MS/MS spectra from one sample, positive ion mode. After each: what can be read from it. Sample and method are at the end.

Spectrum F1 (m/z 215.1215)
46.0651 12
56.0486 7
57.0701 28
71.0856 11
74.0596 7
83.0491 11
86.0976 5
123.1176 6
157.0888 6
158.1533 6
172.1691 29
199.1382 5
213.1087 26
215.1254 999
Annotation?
Fragments with one fitting formula: 123.1176 C9H15+, 86.0976 C5H12N+, 74.0596 C3H8NO+, 71.0856 C5H11+, 57.0701 C4H9+, 56.0486 C3H6N+, 46.0651 C2H8N+. Formula: undetermined. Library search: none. tR 14.9 min.

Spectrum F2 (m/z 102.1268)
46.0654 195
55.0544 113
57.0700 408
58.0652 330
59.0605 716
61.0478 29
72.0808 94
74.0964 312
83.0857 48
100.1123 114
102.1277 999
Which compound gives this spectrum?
C6H16N+; most likely C6H15N as [M+H]+. No structure assigned. A better scan would help confirm this. (p = 0.85). tR 15.6 min.
Peak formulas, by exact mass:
  102.1277 C6H16N+ precursor
  74.0964 C4H12N+ (C2H4 lost)
  72.0808 C4H10N+ (C2H6 lost)
  58.0652 C3H8N+ (C3H8 lost)
  57.0700 C4H9+ (C2H7N lost)
  55.0544 C4H7+ (C2H9N lost)
  46.0654 C2H8N+ (C4H8 lost)
Possible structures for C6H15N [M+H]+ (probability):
  N,N-dimethylbutylamine, CCCCN(C)C: 0.32
  Triethylamine, CCN(CC)CC: 0.20
  not listed: 0.48

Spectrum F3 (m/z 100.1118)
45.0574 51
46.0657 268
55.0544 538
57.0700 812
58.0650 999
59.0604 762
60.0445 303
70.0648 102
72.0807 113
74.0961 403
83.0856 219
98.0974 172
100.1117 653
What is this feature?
C6H14N+; most likely C6H13N as [M+H]+. No structure assigned. A better scan would help confirm this. (p = 0.88). tR 14.4 min.
Peak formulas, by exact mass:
  100.1117 C6H14N+ precursor
  83.0856 C6H11+ (NH3 lost)
  74.0961 C4H12N+ (C2H2 lost)
  72.0807 C4H10N+ (C2H4 lost)
  70.0648 C4H8N+ (C2H6 lost)
  58.0650 C3H8N+ (C3H6 lost)
  57.0700 C4H9+ (C2H5N lost)
  55.0544 C4H7+ (C2H7N lost)
  46.0657 C2H8N+ (C4H6 lost)

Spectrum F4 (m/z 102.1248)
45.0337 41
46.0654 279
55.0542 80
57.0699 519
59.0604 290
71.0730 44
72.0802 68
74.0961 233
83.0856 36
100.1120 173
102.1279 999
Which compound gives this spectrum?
C6H16N+; most likely C6H15N as [M+H]+. No structure assigned. (p = 0.89). tR 13.8 min.
Peak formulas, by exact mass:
  102.1279 C6H16N+ precursor
  74.0961 C4H12N+ (C2H4 lost)
  72.0802 C4H10N+ (C2H6 lost)
  57.0699 C4H9+ (C2H7N lost)
  55.0542 C4H7+ (C2H9N lost)
  46.0654 C2H8N+ (C4H8 lost)
Possible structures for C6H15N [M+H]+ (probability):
  Triethylamine, CCN(CC)CC: 0.30
  N,N-dimethylbutylamine, CCCCN(C)C: 0.19
  not listed: 0.51

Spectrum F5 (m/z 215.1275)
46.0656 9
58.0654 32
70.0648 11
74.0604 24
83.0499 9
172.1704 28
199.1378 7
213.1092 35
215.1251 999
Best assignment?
Fragments with one fitting formula: 83.0499 C5H7O+, 70.0648 C4H8N+, 58.0654 C3H8N+, 46.0656 C2H8N+. Formula: undetermined. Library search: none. tR 14.9 min.

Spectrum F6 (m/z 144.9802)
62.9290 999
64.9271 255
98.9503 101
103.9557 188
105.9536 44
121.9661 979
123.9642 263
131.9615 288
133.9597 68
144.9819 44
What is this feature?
Reads as inorganic or metal-containing ion. (p = 0.80). tR 15.5 min.

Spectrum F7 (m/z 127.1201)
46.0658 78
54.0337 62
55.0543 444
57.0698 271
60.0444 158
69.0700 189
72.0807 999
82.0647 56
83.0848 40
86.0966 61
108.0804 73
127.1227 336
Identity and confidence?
Fragments with one fitting formula: 46.0658 C2H8N+. Formula: undetermined. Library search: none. tR 13.9 min.

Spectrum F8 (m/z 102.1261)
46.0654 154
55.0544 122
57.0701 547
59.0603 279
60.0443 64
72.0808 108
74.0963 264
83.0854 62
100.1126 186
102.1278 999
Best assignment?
C6H16N+; most likely C6H15N as [M+H]+. No structure assigned. (p = 0.89). tR 14.9 min.
Peak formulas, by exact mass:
  102.1278 C6H16N+ precursor
  74.0963 C4H12N+ (C2H4 lost)
  72.0808 C4H10N+ (C2H6 lost)
  57.0701 C4H9+ (C2H7N lost)
  55.0544 C4H7+ (C2H9N lost)
  46.0654 C2H8N+ (C4H8 lost)
Possible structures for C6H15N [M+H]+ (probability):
  Triethylamine, CCN(CC)CC: 0.30
  N,N-dimethylbutylamine, CCCCN(C)C: 0.19
  not listed: 0.51

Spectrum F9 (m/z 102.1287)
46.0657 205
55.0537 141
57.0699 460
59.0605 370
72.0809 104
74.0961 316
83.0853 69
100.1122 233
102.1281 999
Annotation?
Mass differences fit C4H8 to 46.0657. Fragments with one fitting formula: 100.1122 C6H14N+, 74.0961 C4H12N+, 72.0809 C4H10N+, 57.0699 C4H9+, 46.0657 C2H8N+. Formula: undetermined. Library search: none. tR 15.0 min.

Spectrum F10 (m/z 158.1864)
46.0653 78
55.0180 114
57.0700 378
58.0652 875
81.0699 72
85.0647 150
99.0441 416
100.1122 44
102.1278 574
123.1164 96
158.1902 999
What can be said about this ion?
Formula: undetermined. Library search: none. tR 15.4 min.

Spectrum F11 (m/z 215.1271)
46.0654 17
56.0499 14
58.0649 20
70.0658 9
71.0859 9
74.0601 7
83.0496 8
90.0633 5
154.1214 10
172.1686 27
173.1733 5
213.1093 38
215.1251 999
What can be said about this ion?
Fragments with one fitting formula: 71.0859 C5H11+, 70.0658 C4H8N+, 58.0649 C3H8N+, 56.0499 C3H6N+, 46.0654 C2H8N+. Formula: undetermined. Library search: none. tR 14.3 min.

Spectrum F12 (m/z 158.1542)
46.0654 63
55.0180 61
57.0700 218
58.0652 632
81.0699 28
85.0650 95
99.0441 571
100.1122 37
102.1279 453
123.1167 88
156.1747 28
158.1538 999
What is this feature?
Fragments with one fitting formula: 102.1279 C6H16N+, 100.1122 C6H14N+, 58.0652 C3H8N+, 57.0700 C4H9+, 46.0654 C2H8N+. Formula: undetermined. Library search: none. tR 15.1 min.

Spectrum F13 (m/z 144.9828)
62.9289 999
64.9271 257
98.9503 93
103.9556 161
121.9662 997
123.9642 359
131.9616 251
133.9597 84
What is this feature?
Reads as inorganic or metal-containing ion. (p = 0.80). tR 15.5 min.

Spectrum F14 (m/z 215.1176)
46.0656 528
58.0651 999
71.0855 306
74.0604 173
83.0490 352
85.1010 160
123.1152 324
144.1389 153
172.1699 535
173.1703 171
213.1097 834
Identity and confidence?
Fragments with one fitting formula: 85.1010 C6H13+, 74.0604 C3H8NO+, 71.0855 C5H11+, 46.0656 C2H8N+. Formula: undetermined. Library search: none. tR 14.3 min.

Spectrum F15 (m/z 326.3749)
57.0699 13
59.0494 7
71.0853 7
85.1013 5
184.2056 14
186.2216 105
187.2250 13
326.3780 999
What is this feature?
[M]+ of C22H48N; probably Didecyl-dimethylammonium, CCCCCCCCCC[N+](C)(C)CCCCCCCCCC or a near isomer. (p = 0.74). tR 15.2 min.
Peak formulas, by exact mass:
  326.3780 C22H48N+ precursor
  186.2216 C12H28N+
  184.2056 C12H26N+
  85.1013 C6H13+
  71.0853 C5H11+
  57.0699 C4H9+
Possible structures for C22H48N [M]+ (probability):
  Didecyl-dimethylammonium, CCCCCCCCCC[N+](C)(C)CCCCCCCCCC: 0.74
  not listed: 0.26

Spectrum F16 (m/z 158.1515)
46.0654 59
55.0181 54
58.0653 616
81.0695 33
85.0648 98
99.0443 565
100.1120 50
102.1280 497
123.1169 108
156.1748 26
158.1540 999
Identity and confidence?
Tentatively 2,2,6,6-Tetramethyl-4-piperidinol, CC1(C)CC(O)CC(C)(C)N1 (C9H19NO, [M+H]+). (p = 0.54). tR 14.2 min.
Peak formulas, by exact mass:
  158.1540 C9H20NO+ precursor
  123.1169 C9H15+ (H2O + NH3 lost)
  102.1280 C6H16N+ (C3H4O lost)
  100.1120 C6H14N+ (C3H6O lost)
  85.0648 C5H9O+ (C4H11N lost)
  81.0695 C6H9+ (C3H11NO lost)
  58.0653 C3H8N+
  55.0181 C3H3O+
  46.0654 C2H8N+
Possible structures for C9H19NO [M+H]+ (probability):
  2,2,6,6-Tetramethyl-4-piperidinol, CC1(C)CC(O)CC(C)(C)N1: 0.54
  not listed: 0.46

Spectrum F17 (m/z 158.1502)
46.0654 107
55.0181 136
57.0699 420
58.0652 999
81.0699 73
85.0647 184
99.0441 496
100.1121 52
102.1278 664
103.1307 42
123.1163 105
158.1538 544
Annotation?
C9H20NO+; most likely C9H19NO as [M+H]+. No structure assigned. (p = 0.89). tR 15.2 min.
Peak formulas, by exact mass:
  158.1538 C9H20NO+ precursor
  123.1163 C9H15+ (H2O + NH3 lost)
  102.1278 C6H16N+ (C3H4O lost)
  100.1121 C6H14N+ (C3H6O lost)
  85.0647 C5H9O+ (C4H11N lost)
  81.0699 C6H9+ (C3H11NO lost)
  58.0652 C3H8N+
  57.0699 C4H9+
  55.0181 C3H3O+
  46.0654 C2H8N+
Possible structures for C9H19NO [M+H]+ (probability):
  2,2,6,6-Tetramethyl-4-piperidinol, CC1(C)CC(O)CC(C)(C)N1: 0.24
  not listed: 0.76

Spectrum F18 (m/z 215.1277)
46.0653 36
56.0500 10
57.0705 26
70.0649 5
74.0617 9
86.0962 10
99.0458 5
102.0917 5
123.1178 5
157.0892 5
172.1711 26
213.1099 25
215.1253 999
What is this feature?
Fragments with one fitting formula: 123.1178 C9H15+, 86.0962 C5H12N+, 70.0649 C4H8N+, 57.0705 C4H9+, 56.0500 C3H6N+, 46.0653 C2H8N+. Formula: undetermined. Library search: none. tR 13.7 min.

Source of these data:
Sample origin: Taonia atomaria
Mass spectrometer: LCMS-qTOF
Study design: Surface metabolites of the brown alga Taonia atomaria were extracted by a brief methanol dip as part of the EMBRC-France EMPREINTES project.
Preparation in this study: Algal surface extracted for 5 s in methanol; analysed by LC-qTOF mass spectrometry.
Material: algal surface extract
Extract: methanol, 5 s surface dip
Project: Taonia atomaria EMPREINTES project
